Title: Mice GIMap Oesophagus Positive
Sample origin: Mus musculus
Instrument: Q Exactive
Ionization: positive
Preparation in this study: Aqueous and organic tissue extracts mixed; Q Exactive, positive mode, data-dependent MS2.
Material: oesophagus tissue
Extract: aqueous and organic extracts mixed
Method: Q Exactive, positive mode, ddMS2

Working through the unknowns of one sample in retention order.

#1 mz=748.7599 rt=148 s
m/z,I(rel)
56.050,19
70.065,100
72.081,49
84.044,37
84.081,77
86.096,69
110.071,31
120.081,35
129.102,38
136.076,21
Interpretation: Low-mass fragments fit 136.076 C8H10NO+, 129.102 C6H13N2O+, 120.081 C8H10N+, 110.071 C5H8N3+, 86.096 C5H12N+, 84.081 C5H10N+, 84.044 C4H6NO+, 72.081 C4H10N+, 70.065 C4H8N+, 56.050 C3H6N+.

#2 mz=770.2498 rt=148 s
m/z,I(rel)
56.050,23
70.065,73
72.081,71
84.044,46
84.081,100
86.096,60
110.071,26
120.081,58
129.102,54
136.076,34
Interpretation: Low-mass fragments fit 136.076 C8H10NO+, 129.102 C6H13N2O+, 120.081 C8H10N+, 110.071 C5H8N3+, 86.096 C5H12N+, 84.081 C5H10N+, 84.044 C4H6NO+, 72.081 C4H10N+, 70.065 C4H8N+, 56.050 C3H6N+.

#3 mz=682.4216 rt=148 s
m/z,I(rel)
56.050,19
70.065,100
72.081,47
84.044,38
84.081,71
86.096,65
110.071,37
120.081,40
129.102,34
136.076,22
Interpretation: Low-mass fragments fit 136.076 C8H10NO+, 129.102 C6H13N2O+, 120.081 C8H10N+, 110.071 C5H8N3+, 86.096 C5H12N+, 84.081 C5H10N+, 84.044 C4H6NO+, 72.081 C4H10N+, 70.065 C4H8N+, 56.050 C3H6N+.

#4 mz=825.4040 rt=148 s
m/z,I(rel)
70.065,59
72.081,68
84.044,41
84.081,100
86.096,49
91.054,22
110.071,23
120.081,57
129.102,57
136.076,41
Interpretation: Low-mass fragments fit 136.076 C8H10NO+, 129.102 C6H13N2O+, 120.081 C8H10N+, 110.071 C5H8N3+, 91.054 C7H7+, 86.096 C5H12N+, 84.081 C5H10N+, 84.044 C4H6NO+, 72.081 C4H10N+, 70.065 C4H8N+.

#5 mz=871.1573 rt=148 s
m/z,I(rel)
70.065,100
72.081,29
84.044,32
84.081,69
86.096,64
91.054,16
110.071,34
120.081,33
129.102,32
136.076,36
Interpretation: Low-mass fragments fit 136.076 C8H10NO+, 129.102 C6H13N2O+, 120.081 C8H10N+, 110.071 C5H8N3+, 91.054 C7H7+, 86.096 C5H12N+, 84.081 C5H10N+, 84.044 C4H6NO+, 72.081 C4H10N+, 70.065 C4H8N+.

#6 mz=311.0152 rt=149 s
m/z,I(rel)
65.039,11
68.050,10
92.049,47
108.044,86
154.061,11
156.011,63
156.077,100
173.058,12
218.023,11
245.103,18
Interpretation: Possibly a dimer of the ion at 156.011. Low-mass fragments fit 108.044 C6H6NO+, 92.049 C6H6N+, 68.050 C4H6N+, 65.039 C5H5+.

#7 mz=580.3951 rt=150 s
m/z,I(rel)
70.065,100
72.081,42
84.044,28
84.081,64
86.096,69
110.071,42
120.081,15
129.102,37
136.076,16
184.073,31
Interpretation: Ranked ion formulas (unconfirmed): C31H54N3O7+, score 0.86. If C31H54N3O7+: peaks explained: 136.076 C8H10NO+, 129.102 C6H13N2O+, 120.081 C8H10N+, 110.071 C5H8N3+, 86.096 C5H12N+, 84.081 C5H10N+, 84.044 C4H6NO+, 72.081 C4H10N+, 70.065 C4H8N+.

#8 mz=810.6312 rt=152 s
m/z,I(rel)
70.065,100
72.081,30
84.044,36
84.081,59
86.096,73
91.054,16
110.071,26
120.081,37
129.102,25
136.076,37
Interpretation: Low-mass fragments fit 136.076 C8H10NO+, 129.102 C6H13N2O+, 120.081 C8H10N+, 110.071 C5H8N3+, 91.054 C7H7+, 86.096 C5H12N+, 84.081 C5H10N+, 84.044 C4H6NO+, 72.081 C4H10N+, 70.065 C4H8N+.

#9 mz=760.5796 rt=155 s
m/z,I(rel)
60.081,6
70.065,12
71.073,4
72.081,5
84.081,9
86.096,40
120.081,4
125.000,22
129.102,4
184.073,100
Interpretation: Low-mass fragments fit 86.096 C5H12N+, 84.081 C5H10N+, 72.081 C4H10N+, 70.065 C4H8N+, 60.081 C3H10N+.

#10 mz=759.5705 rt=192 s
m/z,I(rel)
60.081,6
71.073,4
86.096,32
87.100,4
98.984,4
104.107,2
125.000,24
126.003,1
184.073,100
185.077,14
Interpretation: Likely the lipid PC 34:2 (C42H80NO8P, [M+H]+). The selected precursor is its M+1 isotope peak.

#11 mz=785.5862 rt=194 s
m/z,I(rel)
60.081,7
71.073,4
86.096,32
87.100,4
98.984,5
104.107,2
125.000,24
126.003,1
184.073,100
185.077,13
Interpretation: Ion formula probably C42H84NNaO8P+. Likely class: Glycerophospholipids. The selected precursor is its M+1 isotope peak.

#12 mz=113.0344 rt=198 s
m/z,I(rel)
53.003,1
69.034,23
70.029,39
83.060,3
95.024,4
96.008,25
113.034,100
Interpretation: [M+H]+ of C4H4N2O2; a weak lead is Uracil, O=c1cc[nH]c(=O)[nH]1 or something close to it. Likely class: Diazines.
Peak formulas, by exact mass: m/z 113.034 C4H5N2O2+ (precursor); m/z 96.008 C4H2NO2+; m/z 95.024 C4H3N2O+; m/z 70.029 C3H4NO+
Ranked candidates for C4H4N2O2 [M+H]+: 0.40 Uracil, O=c1cc[nH]c(=O)[nH]1; 0.60 something else

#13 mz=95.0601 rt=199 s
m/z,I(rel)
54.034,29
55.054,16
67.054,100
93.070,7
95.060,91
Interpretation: C5H7N2+; most likely C5H6N2 as [M+H]+. No structure assigned.

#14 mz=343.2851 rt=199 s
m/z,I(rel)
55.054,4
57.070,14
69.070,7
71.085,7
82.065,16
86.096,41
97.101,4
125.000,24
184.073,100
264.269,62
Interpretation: Low-mass fragments fit 86.096 C5H12N+, 82.065 C5H8N+, 71.085 C5H11+, 69.070 C5H9+, 57.070 C4H9+.

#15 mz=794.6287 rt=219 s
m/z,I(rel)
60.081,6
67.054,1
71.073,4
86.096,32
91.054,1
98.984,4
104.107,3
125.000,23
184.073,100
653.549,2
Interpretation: Low-mass fragments fit 86.096 C5H12N+, 60.081 C3H10N+.
